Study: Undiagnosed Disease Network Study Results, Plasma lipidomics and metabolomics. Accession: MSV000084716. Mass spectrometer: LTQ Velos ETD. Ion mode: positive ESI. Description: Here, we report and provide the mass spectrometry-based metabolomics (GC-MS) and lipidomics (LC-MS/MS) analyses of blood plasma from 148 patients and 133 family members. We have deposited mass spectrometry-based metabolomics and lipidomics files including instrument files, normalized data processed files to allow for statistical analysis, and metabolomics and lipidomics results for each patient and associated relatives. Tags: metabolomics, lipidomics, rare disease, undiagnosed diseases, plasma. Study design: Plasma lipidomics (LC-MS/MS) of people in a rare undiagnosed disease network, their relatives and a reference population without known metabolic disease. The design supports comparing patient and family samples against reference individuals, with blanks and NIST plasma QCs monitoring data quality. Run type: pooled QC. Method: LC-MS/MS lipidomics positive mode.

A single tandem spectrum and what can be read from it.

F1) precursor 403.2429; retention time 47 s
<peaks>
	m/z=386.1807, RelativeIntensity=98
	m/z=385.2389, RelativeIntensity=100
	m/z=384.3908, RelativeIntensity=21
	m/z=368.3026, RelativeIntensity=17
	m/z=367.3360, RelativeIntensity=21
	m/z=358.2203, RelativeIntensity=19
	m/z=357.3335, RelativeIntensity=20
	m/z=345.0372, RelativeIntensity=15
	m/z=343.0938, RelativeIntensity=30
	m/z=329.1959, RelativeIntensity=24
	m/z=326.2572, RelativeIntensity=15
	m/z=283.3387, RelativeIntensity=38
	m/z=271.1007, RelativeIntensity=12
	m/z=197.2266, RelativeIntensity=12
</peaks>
Best ion formula, uncertain: C22H36NaO5+. This scan alone may not settle the call. Some main peaks are unassigned, so the spectrum may be mixed.
